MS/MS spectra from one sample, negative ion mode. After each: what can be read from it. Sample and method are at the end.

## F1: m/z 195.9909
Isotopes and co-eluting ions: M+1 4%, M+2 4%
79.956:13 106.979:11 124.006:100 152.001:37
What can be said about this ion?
Ion C4H6NO6S-, likely [M-H]- of C4H7NO6S; structure open. Much of the strong signal is not assigned to this ion. Elutes at 572 s. Energy setting: 35.

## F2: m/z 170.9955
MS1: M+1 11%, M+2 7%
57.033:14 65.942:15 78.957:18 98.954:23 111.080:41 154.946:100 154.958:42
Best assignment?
Likely inorganic or metal-containing ion. (p = 0.80). Elutes at 545 s. Energy setting: 35.

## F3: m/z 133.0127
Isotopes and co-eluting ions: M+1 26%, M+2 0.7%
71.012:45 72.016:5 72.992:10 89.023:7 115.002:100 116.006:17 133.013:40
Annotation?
Mass differences fit H2O to 115.002, C2H4O2 to 72.992. No confident formula. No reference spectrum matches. Elutes at 535 s. Energy setting: 35.

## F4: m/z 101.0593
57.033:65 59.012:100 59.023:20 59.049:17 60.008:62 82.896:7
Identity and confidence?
Mass differences fit C3H6 to 59.012. No confident formula. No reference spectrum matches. The spectrum may be mixed. Elutes at 588 s. Energy setting: 35.

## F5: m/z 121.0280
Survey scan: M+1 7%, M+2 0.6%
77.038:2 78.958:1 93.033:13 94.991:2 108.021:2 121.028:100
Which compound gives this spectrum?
Mass differences fit CO to 93.033, CO2 to 77.038. No confident formula. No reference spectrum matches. Elutes at 548 s. Energy setting: 35.

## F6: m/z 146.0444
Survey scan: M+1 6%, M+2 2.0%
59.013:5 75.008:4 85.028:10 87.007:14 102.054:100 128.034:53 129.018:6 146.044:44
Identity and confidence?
Mass differences fit H2O to 128.034, CO2 to 102.054. No confident formula. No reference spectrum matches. Elutes at 598 s. Energy setting: 35.

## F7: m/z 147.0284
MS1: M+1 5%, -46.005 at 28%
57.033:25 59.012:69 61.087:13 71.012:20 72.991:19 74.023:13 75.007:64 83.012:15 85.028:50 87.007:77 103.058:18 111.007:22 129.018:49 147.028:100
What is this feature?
Mass differences fit H2O to 129.018, 2 H2O to 111.007, C2H4O2 to 87.007, CH2O2 + H2O to 83.012. No confident formula. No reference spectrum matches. Elutes at 555 s. Energy setting: 35.

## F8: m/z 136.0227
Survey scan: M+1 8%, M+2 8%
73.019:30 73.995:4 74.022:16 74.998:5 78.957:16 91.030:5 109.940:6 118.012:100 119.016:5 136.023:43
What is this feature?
Mass differences fit H2O to 118.012. No confident formula. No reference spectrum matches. Elutes at 551 s. Energy setting: 35.

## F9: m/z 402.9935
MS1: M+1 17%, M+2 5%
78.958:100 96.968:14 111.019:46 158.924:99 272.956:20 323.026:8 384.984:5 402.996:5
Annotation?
Ion formula C9H13N2O12P2-; adduct and structure open. Much of the strong signal is not assigned to this ion. Elutes at 585 s. Energy setting: 35.

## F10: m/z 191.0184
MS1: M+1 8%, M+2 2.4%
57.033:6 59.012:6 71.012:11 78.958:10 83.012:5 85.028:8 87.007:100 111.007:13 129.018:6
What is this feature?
Ion C6H7O7-, likely [M-H]- of C6H8O7; structure open. Elutes at 578 s. Energy setting: 35.

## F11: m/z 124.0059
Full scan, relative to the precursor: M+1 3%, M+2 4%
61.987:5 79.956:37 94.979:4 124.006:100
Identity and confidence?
Likely inorganic or metal-containing ion. (p = 0.80). Elutes at 588 s. Energy setting: 35.

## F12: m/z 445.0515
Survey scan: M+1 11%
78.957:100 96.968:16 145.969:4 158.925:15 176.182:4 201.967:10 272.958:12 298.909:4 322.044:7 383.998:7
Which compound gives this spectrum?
[M-H]- of C11H20N4O11P2, probably Cdp-ethanolamine, NCCOP(=O)(O)OP(=O)(O)OCC1OC(n2ccc(N)nc2=O)C(O)C1O. Much of the strong signal is not assigned to this ion. Elutes at 565 s. Energy setting: 35.

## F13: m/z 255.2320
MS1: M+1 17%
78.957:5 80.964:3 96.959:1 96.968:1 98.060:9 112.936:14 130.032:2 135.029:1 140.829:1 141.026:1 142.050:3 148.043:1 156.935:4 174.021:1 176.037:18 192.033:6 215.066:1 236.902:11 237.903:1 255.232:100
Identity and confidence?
Tentative composition C16H31O2-. Elutes at 562 s. Energy setting: 35.

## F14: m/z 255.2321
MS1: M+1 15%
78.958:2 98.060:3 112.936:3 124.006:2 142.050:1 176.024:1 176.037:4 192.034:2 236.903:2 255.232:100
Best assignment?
Tentative composition C16H31O2-. Elutes at 538 s. Energy setting: 35.

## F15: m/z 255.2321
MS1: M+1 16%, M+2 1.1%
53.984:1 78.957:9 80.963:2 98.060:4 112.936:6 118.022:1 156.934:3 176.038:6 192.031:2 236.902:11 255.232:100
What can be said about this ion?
Tentative composition C16H31O2-. Elutes at 588 s. Energy setting: 35.

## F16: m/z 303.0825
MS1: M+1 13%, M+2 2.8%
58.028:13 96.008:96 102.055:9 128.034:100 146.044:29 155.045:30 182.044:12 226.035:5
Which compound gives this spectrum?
Likely spaglumic acid, CC(=O)NC(CC(=O)O)C(=O)NC(CCC(=O)O)C(=O)O or a close isomer (C11H16N2O8, [M-H]-). Elutes at 598 s. Energy setting: 35.

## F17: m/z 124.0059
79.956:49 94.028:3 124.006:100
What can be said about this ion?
Likely inorganic or metal-containing ion. This scan alone may not settle the call. (p = 0.78). Elutes at 539 s. Energy setting: 35.

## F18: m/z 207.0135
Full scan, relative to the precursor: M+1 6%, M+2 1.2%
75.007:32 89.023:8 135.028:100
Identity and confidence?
Tentative composition C6H7O8-. This scan alone may not settle the call. Much of the strong signal is not assigned to this ion. Elutes at 568 s. Energy setting: 35.

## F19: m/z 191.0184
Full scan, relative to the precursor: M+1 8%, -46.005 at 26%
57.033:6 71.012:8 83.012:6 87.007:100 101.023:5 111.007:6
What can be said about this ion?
Ion formula C6H7O7-; adduct and structure open. Elutes at 548 s. Energy setting: 35.

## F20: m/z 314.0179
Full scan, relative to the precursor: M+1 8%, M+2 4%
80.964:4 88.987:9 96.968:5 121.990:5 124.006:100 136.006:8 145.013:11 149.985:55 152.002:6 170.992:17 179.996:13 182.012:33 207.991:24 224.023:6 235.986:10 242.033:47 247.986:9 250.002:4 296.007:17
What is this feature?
Ion formula C8H12NO10S-; adduct and structure open. Elutes at 578 s. Energy setting: 35.

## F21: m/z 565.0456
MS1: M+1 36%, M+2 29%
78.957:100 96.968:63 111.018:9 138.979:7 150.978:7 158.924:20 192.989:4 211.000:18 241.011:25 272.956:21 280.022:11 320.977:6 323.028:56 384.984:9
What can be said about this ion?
Ion formula C15H23N2O17P2-; adduct and structure open. This scan alone may not settle the call. Much of the strong signal is not assigned to this ion. Elutes at 558 s. Energy setting: 35.

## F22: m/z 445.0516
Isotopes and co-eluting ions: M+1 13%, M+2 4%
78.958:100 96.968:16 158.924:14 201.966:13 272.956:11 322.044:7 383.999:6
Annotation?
[M-H]- of C11H20N4O11P2, probably Cdp-ethanolamine, NCCOP(=O)(O)OP(=O)(O)OCC1OC(n2ccc(N)nc2=O)C(O)C1O. Much of the strong signal is not assigned to this ion. Elutes at 542 s. Energy setting: 35.

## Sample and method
Organism: Mus musculus
Mass spectrometer: Thermo Q Exactive Orbitrap
Preparation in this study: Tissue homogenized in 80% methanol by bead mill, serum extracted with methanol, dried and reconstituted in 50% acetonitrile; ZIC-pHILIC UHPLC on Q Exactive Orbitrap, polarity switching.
Genotype: Akita diabetic dam
Health: diabetic pregnancy (hyperglycemic)
Treatment: 13C-glucose infusion of dam for 3 hours
Time: embryonic day 12
Material: fetal heart
Project: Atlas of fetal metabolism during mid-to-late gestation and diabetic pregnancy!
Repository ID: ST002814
